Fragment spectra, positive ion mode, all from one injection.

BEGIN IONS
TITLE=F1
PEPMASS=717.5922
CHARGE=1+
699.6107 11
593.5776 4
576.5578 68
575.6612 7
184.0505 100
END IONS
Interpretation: Likely the lipid SM 35:1;O2 (C40H81N2O6P, [M+H]+). A better scan would help confirm this. Retention 19.5 min.

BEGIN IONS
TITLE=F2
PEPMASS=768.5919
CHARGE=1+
749.6725 2
709.5559 75 C42H78O6P+
708.5860 49
707.5826 5
627.5850 40 C39H80O3P+
626.6055 10
625.5921 3
585.5391 15
584.6708 1
482.4142 1
184.7960 1
184.0311 100
END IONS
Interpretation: Tentatively the lipid PC 36:2 (C44H84NO8P, [M+H-H2O]+). A better scan would help confirm this. Retention 20.1 min.

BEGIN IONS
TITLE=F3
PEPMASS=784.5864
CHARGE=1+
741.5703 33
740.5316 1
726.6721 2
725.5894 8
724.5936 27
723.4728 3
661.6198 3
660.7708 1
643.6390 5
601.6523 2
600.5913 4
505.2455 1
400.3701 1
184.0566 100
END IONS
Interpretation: Ion formula probably C44H83NO8P+. Retention 20.4 min.

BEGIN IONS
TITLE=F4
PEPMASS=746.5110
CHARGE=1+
746.5091 9 precursor
703.4691 78 C39H69NaO7P+
623.5019 7
605.4918 58 C39H66NaO3+
583.5099 11 C39H67O3+
463.2230 28 C23H37NaO6P+
417.2380 7 C19H39NaO6P+
399.2275 4
386.2439 5 C18H38NNaO4P+
279.2689 21 C19H35O+
203.1798 4
186.0782 3
185.0773 9
184.0738 100
176.9928 4
164.0088 62 C2H8NNaO4P+
145.9981 12 C2H6NNaO3P+
135.1170 4
123.1171 3
121.1015 5 C9H13+
120.9664 39
119.0858 3
109.1015 3
107.0857 3
97.1015 3
97.0650 4 C6H9O+
95.0857 6 C7H11+
93.0700 4
END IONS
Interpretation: Ion formula probably C41H74NNaO7P+. Likely class: Glycerophospholipids. A better scan would help confirm this. Retention 20.3 min.

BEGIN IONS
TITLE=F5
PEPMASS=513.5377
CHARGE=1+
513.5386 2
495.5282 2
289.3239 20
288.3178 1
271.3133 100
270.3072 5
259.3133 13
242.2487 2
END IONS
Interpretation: Likely inorganic or metal-containing ion. A better scan would help confirm this. Retention 20.0 min.

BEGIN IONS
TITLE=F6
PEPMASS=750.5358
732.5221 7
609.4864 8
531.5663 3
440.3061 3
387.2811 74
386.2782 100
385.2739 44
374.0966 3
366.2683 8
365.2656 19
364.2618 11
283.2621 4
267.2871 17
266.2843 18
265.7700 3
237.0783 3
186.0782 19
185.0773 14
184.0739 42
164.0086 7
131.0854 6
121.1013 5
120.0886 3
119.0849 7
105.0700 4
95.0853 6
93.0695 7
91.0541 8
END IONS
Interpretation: Small ions: 131.0854 C10H11+, 121.1013 C9H13+, 91.0541 C7H7+. Formula: undetermined. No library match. Retention 19.8 min.

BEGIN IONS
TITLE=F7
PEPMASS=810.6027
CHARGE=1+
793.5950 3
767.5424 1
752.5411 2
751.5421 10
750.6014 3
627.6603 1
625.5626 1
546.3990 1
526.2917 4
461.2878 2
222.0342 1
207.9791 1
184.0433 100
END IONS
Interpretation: Ion formula probably C46H85NO8P+. A better scan would help confirm this. Retention 20.1 min.

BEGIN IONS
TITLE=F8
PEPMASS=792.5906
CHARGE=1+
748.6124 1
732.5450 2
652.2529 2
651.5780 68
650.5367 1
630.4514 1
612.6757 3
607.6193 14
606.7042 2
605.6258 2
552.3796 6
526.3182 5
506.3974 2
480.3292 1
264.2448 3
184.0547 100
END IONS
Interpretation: Ion formula probably C46H83NO7P+. Much of the strong signal is not assigned to this ion. Retention 20.0 min.

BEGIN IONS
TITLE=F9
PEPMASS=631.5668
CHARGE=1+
631.5673 79 precursor
395.3165 12 C24H43O4+
341.3056 100 C21H41O3+
339.2884 3
273.2582 12 C20H33+
267.2688 12 C18H35O+
249.2578 4
207.2112 4
191.1796 4 C14H23+
175.1482 7 C13H19+
161.1329 13 C12H17+
151.1487 6 C11H19+
149.1328 4
147.1171 6 C11H15+
137.1327 10 C10H17+
135.1171 9 C10H15+
133.1014 9 C10H13+
125.1327 3
123.1171 21 C9H15+
121.1013 14 C9H13+
119.0857 7 C9H11+
111.1170 13 C8H15+
109.1013 40 C8H13+
107.0857 9 C8H11+
97.1013 23 C7H13+
97.0650 12 C6H9O+
95.0857 68 C7H11+
93.0700 8 C7H9+
END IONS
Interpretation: C41H75O4+; most likely C41H76O5 as [M+H-H2O]+. No structure assigned. Likely class: Glycerolipids. Retention 19.6 min.

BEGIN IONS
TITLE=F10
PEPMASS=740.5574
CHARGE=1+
740.5575 13 precursor
681.4842 100 C37H71NaO7P+
680.4708 1
557.4915 22 C35H66NaO3+
535.5095 52 C35H67O3+
237.2220 2
184.0739 1
146.9821 56 C2H5NaO4P+
99.1170 1
END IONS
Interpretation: Tentatively the lipid PC O-32:1 (C40H80NO7P, [M+Na]+). Retention 20.0 min.

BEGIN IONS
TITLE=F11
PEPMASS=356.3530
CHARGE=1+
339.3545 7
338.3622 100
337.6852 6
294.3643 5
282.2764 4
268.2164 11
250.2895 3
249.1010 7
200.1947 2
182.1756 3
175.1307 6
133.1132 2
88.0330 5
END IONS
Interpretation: Ion formula probably C22H46NO2+. Much of the strong signal is not assigned to this ion. Retention 19.3 min.

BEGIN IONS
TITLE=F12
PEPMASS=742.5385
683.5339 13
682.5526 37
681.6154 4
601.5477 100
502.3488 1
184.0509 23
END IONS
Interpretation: Ion formula probably C41H77NO8P+. A better scan would help confirm this. Retention 20.1 min.

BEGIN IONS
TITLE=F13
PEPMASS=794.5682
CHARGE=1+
735.4953 9 C40H73NaO8P+
611.5027 34
589.5208 22 C38H69O4+
467.2539 2
453.2393 2
265.2521 1
251.2373 1
186.0782 3
185.0775 16
184.0983 2
184.0739 100
184.0423 1
146.9822 51 C2H5NaO4P+
125.0001 2
END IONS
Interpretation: Ion formula probably C43H82NNaO8P+. Likely class: Glycerophospholipids. Retention 19.9 min.

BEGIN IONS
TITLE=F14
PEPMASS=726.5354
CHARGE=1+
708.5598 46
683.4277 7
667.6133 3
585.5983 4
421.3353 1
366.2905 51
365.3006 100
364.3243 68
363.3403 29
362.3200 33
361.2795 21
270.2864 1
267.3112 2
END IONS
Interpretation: Ion formula probably C41H75NO7P+. The selected precursor is its M+2 isotope peak. Retention 20.3 min.

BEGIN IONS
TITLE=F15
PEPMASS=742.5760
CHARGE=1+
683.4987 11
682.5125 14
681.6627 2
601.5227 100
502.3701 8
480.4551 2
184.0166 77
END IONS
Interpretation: Ion formula probably C42H81NO7P+. A better scan would help confirm this. Retention 20.2 min.

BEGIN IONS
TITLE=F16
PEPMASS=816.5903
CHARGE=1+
797.5936 1
773.6119 2
772.4425 4
758.5497 5 C45H77NO6P+
675.5428 10
674.6501 3
632.2835 4
631.5450 100
550.3079 10 C30H47O7P+•
506.4584 3
184.0013 90 C3H7NO6P+
END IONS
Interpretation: Ion formula probably C48H83NO7P+. A better scan would help confirm this. Retention 19.5 min.

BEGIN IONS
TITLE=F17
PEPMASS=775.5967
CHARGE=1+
775.5969 12 precursor
716.5233 27 C39H75NO8P+
592.5306 69 C37H70NO4+
591.5271 1
570.5486 42 C35H72NO4+
533.3717 1
474.2981 4 C24H45NO6P+
464.3147 1
427.2233 2
272.2973 2
225.2218 2
184.0741 2
146.9821 100
146.9620 1
95.0856 1
END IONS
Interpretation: Composition C42H84N2O8P+; not identified further. Likely class: Glycerophospholipids. A better scan would help confirm this. Retention 19.6 min.

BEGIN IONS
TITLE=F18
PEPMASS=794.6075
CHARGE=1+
736.3953 1
735.5656 96
734.6124 12
653.6276 4
652.6732 2
611.5668 23 C41H73NO2+•
508.5207 1
184.0652 100
END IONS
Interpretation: Tentatively the lipid PC 38:3 (C46H86NO8P, [M+H-H2O]+). Retention 20.2 min.

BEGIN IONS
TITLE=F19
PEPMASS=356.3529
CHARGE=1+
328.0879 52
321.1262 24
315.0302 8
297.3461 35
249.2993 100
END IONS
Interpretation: Ion formula probably C22H46NO2+. Much of the strong signal is not assigned to this ion. Retention 20.2 min.

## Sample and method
Organism: Homo sapiens
MS platform: LTQ Orbitrap Velos
Material: cells
Time: 48 h
Treatment: empty vector control (PLVX)
Strain: HEK293T
Data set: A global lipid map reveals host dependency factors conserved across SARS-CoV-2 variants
